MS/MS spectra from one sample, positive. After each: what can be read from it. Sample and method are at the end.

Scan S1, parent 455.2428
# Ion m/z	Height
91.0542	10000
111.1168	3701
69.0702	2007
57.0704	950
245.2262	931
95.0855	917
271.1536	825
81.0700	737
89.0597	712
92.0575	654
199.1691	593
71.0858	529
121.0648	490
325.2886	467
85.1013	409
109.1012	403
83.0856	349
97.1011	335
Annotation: C27H35O6+; most likely C27H34O6 as [M+H]+. No structure assigned. Class: Benzene and substituted derivatives. Estimated probability 0.85. Elutes at 300 s.
Chance of each structure for C27H34O6 [M+H]+: CC(C)C(=O)OCC(C)(C)C(OC(=O)c1ccccc1C(=O)OCc1ccccc1)C(C)C (0.46) | CCCC(=O)OCC(C)(C)C(OC(=O)c1ccccc1C(=O)OCc1ccccc1)C(C)C (0.03) | not listed (0.51)
Peaks: 57.0704 C4H9+ | 69.0702 C5H9+ | 71.0858 C5H11+ | 81.0700 C6H9+ | 85.1013 C6H13+ | 91.0542 C7H7+ | 95.0855 C7H11+ | 109.1012 C8H13+ | 111.1168 C8H15+ | 121.0648 C8H9O+ | 199.1691 C12H23O2+ | 245.2262 C18H29+ | 271.1536 C14H23O5+ loss of C13H12O

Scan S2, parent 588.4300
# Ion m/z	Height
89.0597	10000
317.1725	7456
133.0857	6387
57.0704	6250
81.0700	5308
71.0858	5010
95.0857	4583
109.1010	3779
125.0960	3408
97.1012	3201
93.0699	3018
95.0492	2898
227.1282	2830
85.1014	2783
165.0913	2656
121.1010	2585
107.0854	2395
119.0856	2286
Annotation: By mass alone: 119.0856 C9H11+, 109.1010 C8H13+, 107.0854 C8H11+, 97.1012 C7H13+, 95.0857 C7H11+, 93.0699 C7H9+, 89.0597 C4H9O2+, 85.1014 C6H13+, 81.0700 C6H9+, 71.0858 C5H11+, 57.0704 C4H9+. No formula scored well. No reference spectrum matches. Elutes at 308 s.

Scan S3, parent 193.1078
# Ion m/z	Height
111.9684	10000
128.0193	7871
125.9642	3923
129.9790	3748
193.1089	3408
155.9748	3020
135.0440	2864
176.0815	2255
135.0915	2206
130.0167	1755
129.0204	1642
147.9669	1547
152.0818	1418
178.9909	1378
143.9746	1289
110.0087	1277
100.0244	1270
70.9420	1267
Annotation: Ion formula probably C9H13N4O+. The call may need more than this one scan. Much of the strong signal is not assigned to this ion. Elutes at 464 s.

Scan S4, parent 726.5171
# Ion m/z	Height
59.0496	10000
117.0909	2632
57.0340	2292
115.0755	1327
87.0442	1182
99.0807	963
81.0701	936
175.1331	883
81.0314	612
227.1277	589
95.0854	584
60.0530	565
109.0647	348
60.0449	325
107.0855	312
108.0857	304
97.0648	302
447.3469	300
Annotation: By mass alone: 115.0755 C6H11O2+, 99.0807 C6H11O+, 95.0854 C7H11+, 87.0442 C4H7O2+, 81.0701 C6H9+, 59.0496 C3H7O+, 57.0340 C3H5O+. Formula candidates: C40H72NO10+ (89% of fragment height). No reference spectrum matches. Elutes at 341 s.

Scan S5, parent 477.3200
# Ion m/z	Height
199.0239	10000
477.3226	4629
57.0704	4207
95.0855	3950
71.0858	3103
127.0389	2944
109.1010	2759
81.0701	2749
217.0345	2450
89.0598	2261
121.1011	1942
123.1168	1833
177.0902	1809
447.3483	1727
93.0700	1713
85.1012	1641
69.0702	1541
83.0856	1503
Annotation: Formula candidates: C28H45O6+ (87% of fragment height). Assuming C28H45O6+: fragments: 199.0239 C8H7O6+, 177.0902 C11H13O2+, 127.0389 C6H7O3+, 123.1168 C9H15+, 109.1010 C8H13+, 95.0855 C7H11+, 93.0700 C7H9+, 85.1012 C6H13+, 83.0856 C6H11+, 81.0701 C6H9+, 71.0858 C5H11+, 69.0702 C5H9+, 57.0704 C4H9+. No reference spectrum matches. Elutes at 309 s.

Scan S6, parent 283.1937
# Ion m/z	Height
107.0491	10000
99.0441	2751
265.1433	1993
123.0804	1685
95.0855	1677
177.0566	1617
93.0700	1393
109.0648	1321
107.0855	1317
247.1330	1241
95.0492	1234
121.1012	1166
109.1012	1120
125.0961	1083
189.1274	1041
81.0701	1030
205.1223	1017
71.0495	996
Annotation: By mass alone: 109.1012 C8H13+, 107.0855 C8H11+, 95.0855 C7H11+, 93.0700 C7H9+, 81.0701 C6H9+, 71.0495 C4H7O+. No formula scored well. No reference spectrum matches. Elutes at 161 s.

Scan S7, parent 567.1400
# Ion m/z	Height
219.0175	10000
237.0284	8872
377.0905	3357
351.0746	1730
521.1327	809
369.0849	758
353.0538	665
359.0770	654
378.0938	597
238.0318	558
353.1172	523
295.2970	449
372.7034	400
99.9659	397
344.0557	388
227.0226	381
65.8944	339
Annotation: Formula candidates: C31H23N2O9+ (87% of fragment height). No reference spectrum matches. Elutes at 68 s.

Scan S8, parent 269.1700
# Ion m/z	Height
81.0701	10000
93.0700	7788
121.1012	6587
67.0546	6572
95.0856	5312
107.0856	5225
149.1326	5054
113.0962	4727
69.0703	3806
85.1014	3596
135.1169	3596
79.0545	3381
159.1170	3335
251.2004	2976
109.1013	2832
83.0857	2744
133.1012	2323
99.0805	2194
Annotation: By mass alone: 149.1326 C11H17+, 135.1169 C10H15+, 133.1012 C10H13+, 109.1013 C8H13+, 107.0856 C8H11+, 95.0856 C7H11+, 93.0700 C7H9+, 85.1014 C6H13+, 83.0857 C6H11+, 81.0701 C6H9+, 79.0545 C6H7+, 69.0703 C5H9+, 67.0546 C5H7+. No formula scored well. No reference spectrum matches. Elutes at 206 s.

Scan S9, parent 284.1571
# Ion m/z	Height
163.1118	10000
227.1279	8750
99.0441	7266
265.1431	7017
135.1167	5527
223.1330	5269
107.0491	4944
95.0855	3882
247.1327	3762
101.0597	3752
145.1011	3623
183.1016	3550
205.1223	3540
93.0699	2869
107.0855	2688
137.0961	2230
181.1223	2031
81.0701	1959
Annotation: By mass alone: 95.0855 C7H11+, 81.0701 C6H9+. No formula scored well. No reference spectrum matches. Elutes at 152 s.

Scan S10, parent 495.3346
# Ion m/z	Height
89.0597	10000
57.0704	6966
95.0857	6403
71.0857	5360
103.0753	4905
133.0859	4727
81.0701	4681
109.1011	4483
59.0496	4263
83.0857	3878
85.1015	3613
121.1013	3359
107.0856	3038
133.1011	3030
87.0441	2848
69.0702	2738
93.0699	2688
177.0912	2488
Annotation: By mass alone: 133.1011 C10H13+, 109.1011 C8H13+, 107.0856 C8H11+, 95.0857 C7H11+, 93.0699 C7H9+, 89.0597 C4H9O2+, 87.0441 C4H7O2+, 85.1015 C6H13+, 83.0857 C6H11+, 81.0701 C6H9+, 71.0857 C5H11+, 69.0702 C5H9+, 59.0496 C3H7O+, 57.0704 C4H9+. Formula candidates: C25H51O7S+ (100% of fragment height). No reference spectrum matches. Elutes at 312 s.

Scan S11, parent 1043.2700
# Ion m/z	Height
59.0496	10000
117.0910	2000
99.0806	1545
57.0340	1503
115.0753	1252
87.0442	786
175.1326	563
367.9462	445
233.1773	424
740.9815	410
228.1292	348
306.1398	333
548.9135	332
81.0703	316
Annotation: By mass alone: 99.0806 C6H11O+, 87.0442 C4H7O2+, 59.0496 C3H7O+, 57.0340 C3H5O+. No formula scored well. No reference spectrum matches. Elutes at 391 s.

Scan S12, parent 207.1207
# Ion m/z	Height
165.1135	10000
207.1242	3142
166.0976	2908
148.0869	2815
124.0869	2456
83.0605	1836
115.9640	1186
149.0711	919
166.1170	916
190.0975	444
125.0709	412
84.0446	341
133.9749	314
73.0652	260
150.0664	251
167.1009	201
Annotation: By mass alone: 83.0605 C4H7N2+. No formula scored well. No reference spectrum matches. Elutes at 324 s.

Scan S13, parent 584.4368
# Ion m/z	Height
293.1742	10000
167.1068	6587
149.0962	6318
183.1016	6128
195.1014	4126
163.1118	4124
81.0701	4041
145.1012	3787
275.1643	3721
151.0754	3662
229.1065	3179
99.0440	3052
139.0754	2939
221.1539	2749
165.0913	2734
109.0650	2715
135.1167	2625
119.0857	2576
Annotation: By mass alone: 145.1012 C11H13+, 135.1167 C10H15+, 119.0857 C9H11+, 109.0650 C7H9O+, 81.0701 C6H9+. Formula candidates: C29H62NO10+ (100% of fragment height). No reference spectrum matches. Elutes at 342 s.

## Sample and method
Organism or sample type: Homo sapiens
MS platform: Q Exactive
Study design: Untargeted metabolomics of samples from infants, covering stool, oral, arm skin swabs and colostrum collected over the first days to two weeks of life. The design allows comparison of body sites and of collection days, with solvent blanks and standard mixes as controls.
Run details: material: arm skin swab; extract: ethanol-water (9:1); time: day 1; method: C18 reverse phase, positive ESI, Q Exactive
